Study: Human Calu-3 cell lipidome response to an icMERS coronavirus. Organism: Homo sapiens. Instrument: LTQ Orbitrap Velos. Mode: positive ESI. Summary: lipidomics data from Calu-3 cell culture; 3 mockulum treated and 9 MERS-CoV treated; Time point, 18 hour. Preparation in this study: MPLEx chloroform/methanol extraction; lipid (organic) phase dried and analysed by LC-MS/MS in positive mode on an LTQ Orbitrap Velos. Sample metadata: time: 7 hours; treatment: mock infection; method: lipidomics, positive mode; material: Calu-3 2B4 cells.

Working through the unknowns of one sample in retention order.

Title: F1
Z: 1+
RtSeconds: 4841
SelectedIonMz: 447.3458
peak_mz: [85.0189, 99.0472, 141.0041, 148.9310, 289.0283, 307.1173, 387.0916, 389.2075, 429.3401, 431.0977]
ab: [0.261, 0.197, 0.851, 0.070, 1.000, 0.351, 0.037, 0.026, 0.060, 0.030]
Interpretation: Tentative composition C28H47O4+. A better scan would help confirm this. Some main peaks are unassigned, so the spectrum may be mixed.

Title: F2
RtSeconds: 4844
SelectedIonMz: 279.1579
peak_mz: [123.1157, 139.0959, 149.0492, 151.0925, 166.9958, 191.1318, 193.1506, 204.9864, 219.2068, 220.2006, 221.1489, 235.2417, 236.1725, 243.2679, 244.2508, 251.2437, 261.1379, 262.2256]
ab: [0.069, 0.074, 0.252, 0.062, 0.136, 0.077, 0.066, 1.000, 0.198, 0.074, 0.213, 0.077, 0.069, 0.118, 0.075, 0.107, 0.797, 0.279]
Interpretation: The ion is C16H23O4+. A better scan would help confirm this. Some main peaks are unassigned, so the spectrum may be mixed.

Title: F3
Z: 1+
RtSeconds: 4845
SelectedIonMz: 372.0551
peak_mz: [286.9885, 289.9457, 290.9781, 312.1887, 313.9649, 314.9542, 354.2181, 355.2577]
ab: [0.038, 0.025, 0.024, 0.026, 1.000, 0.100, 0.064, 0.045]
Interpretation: Reads as inorganic or metal-containing ion. A better scan would help confirm this.

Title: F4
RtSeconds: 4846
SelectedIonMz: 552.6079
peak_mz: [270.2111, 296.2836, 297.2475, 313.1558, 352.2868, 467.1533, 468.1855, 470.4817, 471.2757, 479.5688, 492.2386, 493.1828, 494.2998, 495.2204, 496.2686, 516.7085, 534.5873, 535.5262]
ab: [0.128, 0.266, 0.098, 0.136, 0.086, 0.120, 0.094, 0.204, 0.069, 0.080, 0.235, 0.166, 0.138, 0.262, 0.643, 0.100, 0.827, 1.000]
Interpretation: Tentative composition C37H78NO+. A better scan would help confirm this.

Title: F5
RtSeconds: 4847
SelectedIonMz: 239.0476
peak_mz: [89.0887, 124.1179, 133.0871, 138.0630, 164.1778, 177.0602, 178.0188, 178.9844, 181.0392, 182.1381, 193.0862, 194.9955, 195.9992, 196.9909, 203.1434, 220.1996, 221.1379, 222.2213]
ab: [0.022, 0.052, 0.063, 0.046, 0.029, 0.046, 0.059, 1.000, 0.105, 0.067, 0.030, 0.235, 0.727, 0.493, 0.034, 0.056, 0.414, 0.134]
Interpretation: Reads as inorganic or metal-containing ion. A better scan would help confirm this.

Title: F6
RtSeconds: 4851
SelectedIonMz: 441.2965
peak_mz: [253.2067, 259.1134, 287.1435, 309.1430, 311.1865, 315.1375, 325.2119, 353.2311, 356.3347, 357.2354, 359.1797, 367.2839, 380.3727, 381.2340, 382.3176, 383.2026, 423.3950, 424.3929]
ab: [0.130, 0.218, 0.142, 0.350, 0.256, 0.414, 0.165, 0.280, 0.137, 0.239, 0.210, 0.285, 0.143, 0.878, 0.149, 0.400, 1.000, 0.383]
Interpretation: Tentative composition C26H42NaO4+. Another ion of the same compound would help confirm this.

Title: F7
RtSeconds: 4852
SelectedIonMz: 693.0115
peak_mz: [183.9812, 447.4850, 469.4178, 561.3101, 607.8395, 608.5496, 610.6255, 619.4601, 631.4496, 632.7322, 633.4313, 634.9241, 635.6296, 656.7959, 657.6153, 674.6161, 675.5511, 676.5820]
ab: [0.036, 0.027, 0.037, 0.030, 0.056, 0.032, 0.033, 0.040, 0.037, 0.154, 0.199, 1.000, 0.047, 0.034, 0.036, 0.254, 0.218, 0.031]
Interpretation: Reads as inorganic or metal-containing ion. A better scan would help confirm this.

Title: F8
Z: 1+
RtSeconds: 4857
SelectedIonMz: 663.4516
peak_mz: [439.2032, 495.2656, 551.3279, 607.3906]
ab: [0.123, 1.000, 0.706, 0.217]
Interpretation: Tentatively Tris(2,4-di-tert-butylphenyl)phosphate, CC(C)(C)c1ccc(OP(=O)(Oc2ccc(C(C)(C)C)cc2C(C)(C)C)Oc2ccc(C(C)(C)C)cc2C(C)(C)C)c(C(C)(C)C)c1 (C42H63O4P, [M+H]+).
Peaks:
439.2032 C26H32O4P+
495.2656 C30H40O4P+
551.3279 C34H48O4P+
607.3906 C38H56O4P+
Possible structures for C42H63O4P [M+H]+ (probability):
Tris(2,4-di-tert-butylphenyl)phosphate, CC(C)(C)c1ccc(OP(=O)(Oc2ccc(C(C)(C)C)cc2C(C)(C)C)Oc2ccc(C(C)(C)C)cc2C(C)(C)C)c(C(C)(C)C)c1, p=0.54
tris(3,5-ditert-butylphenyl) phosphate, CC(C)(C)c1cc(OP(=O)(Oc2cc(C(C)(C)C)cc(C(C)(C)C)c2)Oc2cc(C(C)(C)C)cc(C(C)(C)C)c2)cc(C(C)(C)C)c1, p=0.04
something else, p=0.42

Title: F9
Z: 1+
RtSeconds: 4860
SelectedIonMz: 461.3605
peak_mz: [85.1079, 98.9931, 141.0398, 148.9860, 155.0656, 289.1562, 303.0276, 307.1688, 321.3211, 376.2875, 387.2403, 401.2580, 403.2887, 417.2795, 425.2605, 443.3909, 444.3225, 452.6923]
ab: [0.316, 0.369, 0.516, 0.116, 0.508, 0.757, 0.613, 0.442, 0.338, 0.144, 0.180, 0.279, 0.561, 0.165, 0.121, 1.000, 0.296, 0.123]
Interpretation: Tentative composition C29H49O4+. A better scan would help confirm this. Some main peaks are unassigned, so the spectrum may be mixed.

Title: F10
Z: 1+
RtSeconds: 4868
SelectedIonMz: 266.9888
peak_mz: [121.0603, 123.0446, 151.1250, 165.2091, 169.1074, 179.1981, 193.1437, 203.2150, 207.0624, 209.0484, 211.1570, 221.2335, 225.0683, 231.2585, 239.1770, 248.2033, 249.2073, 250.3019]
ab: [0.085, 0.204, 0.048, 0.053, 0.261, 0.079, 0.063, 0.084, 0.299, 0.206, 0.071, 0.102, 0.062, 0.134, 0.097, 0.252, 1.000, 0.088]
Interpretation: Reads as inorganic or metal-containing ion. A better scan would help confirm this.

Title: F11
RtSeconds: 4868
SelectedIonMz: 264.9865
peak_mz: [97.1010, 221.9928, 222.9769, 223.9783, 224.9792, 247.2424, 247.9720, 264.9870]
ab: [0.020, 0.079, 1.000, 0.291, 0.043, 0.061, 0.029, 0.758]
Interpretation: Mass differences fit C2H2O to 222.9769. Candidate ion formulas, none certain: C4H11O9P2+ (27% of fragment height). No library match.

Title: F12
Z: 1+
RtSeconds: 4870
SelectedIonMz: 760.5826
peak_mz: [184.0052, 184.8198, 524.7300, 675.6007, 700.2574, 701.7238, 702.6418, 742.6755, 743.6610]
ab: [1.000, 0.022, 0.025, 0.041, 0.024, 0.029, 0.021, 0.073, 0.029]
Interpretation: Tentative composition C42H83NO8P+. A better scan would help confirm this. Some main peaks are unassigned, so the spectrum may be mixed.

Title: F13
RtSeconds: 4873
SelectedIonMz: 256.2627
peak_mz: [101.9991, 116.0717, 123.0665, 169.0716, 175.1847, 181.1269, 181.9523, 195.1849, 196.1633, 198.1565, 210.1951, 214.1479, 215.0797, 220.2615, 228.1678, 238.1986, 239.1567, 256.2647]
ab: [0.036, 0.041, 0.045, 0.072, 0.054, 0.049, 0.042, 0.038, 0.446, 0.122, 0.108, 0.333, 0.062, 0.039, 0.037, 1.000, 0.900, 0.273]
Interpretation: Tentative composition C16H34NO+. A better scan would help confirm this. Some main peaks are unassigned, so the spectrum may be mixed.

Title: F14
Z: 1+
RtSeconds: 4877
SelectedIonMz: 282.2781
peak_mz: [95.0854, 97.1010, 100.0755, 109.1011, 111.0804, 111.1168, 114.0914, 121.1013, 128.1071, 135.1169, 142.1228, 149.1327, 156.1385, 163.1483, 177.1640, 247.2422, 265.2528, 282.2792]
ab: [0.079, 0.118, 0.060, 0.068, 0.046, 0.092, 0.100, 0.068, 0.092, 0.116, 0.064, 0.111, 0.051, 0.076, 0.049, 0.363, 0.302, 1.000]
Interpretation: Tentatively the lipid FA 18:1 amide (C18H35NO, [M+H]+).
Peaks:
95.0854 C7H11+
97.1010 C7H13+
100.0755 C5H10NO+
109.1011 C8H13+
111.0804 C7H11O+
111.1168 C8H15+
114.0914 C6H12NO+
121.1013 C9H13+
128.1071 C7H14NO+
135.1169 C10H15+
142.1228 C8H16NO+
149.1327 C11H17+
156.1385 C9H18NO+
247.2422 C18H31+
265.2528 C18H33O+
282.2792 C18H36NO+ precursor

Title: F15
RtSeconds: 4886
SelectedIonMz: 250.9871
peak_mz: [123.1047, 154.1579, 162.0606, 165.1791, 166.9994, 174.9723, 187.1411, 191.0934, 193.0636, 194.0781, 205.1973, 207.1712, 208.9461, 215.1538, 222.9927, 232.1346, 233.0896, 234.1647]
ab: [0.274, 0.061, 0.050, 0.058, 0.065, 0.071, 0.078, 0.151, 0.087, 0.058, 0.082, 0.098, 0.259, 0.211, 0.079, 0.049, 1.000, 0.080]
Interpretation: Reads as inorganic or metal-containing ion. A better scan would help confirm this.

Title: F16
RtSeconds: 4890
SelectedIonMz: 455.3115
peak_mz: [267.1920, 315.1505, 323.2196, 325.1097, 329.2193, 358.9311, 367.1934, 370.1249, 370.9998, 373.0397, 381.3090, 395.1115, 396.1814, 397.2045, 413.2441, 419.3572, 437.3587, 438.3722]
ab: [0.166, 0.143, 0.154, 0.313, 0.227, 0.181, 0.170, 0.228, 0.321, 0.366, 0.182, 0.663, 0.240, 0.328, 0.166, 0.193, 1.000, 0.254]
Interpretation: Tentative composition C27H44NaO4+. Another ion of the same compound would help confirm this.

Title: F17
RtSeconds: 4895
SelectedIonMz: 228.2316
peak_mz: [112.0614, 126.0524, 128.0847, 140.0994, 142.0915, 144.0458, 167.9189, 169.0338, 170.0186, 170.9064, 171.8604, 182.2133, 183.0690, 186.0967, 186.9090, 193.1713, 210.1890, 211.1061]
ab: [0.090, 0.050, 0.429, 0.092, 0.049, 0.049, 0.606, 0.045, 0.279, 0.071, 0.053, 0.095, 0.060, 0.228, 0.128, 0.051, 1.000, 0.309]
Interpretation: Tentative composition C14H30NO+. Some main peaks are unassigned, so the spectrum may be mixed.

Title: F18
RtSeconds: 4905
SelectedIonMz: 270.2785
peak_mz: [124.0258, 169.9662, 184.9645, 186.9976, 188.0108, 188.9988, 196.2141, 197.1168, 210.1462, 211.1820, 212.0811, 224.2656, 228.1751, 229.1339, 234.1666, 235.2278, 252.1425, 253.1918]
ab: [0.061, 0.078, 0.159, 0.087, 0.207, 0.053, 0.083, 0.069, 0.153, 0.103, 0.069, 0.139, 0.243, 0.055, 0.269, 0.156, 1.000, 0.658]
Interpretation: Tentative composition C17H36NO+. A better scan would help confirm this. Some main peaks are unassigned, so the spectrum may be mixed.

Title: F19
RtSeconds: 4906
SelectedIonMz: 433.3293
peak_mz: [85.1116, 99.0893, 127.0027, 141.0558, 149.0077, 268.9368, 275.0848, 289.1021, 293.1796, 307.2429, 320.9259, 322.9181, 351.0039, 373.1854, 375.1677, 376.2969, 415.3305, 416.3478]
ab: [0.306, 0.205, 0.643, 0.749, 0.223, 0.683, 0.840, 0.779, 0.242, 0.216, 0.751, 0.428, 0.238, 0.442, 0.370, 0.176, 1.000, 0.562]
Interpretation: Tentative composition C27H45O4+. Some main peaks are unassigned, so the spectrum may be mixed.

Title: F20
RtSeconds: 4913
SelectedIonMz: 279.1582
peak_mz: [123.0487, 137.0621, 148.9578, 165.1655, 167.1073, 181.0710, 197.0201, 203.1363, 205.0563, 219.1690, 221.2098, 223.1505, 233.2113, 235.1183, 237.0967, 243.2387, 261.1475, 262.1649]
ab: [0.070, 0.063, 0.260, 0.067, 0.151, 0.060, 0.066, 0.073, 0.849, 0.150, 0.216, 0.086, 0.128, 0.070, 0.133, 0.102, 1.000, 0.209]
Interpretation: The ion is C16H23O4+. Some main peaks are unassigned, so the spectrum may be mixed.

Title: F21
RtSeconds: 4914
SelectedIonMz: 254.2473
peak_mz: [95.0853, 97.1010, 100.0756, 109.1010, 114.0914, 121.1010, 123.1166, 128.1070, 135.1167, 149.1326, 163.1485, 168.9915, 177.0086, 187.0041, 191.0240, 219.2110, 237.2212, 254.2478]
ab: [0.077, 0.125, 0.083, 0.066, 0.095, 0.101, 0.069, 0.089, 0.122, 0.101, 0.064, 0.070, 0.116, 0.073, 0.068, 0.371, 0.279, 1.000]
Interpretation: Ion C16H32NO+, likely [M+H]+ of C16H31NO; structure open.
Peaks:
95.0853 C7H11+
97.1010 C7H13+
100.0756 C5H10NO+
109.1010 C8H13+
114.0914 C6H12NO+
121.1010 C9H13+
123.1166 C9H15+
128.1070 C7H14NO+
135.1167 C10H15+
219.2110 C16H27+
237.2212 C16H29O+
254.2478 C16H32NO+ precursor

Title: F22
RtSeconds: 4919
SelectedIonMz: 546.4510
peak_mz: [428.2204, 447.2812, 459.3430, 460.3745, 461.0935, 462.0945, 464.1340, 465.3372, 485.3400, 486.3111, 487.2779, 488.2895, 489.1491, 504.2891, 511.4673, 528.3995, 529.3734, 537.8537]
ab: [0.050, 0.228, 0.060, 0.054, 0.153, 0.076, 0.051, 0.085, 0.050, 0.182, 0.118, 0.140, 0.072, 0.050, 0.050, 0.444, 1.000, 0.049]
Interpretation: Tentative composition C34H60NO4+. A better scan would help confirm this. Some main peaks are unassigned, so the spectrum may be mixed.

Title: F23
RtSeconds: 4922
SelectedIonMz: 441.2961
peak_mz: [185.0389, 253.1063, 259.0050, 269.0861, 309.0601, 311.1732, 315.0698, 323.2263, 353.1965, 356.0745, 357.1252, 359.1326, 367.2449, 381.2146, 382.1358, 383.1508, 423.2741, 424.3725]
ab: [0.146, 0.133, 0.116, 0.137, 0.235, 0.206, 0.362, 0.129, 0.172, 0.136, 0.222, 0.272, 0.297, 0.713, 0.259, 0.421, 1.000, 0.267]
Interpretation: Tentative composition C26H42NaO4+. Another ion of the same compound would help confirm this.

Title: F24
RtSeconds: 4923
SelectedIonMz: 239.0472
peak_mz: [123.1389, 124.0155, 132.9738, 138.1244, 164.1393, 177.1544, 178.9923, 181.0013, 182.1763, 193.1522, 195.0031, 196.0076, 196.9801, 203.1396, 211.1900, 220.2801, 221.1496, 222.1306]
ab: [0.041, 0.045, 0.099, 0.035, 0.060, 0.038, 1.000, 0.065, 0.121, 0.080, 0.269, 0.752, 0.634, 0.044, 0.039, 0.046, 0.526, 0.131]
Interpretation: Reads as inorganic or metal-containing ion. A better scan would help confirm this.

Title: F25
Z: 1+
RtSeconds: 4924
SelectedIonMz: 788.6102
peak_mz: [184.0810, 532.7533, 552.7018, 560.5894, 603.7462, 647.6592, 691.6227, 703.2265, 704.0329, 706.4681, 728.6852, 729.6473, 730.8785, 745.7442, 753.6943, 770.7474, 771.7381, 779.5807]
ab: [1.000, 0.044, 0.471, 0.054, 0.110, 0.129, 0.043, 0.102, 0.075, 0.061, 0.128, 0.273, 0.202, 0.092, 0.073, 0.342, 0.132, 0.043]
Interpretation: Tentative composition C44H87NO8P+. A better scan would help confirm this.
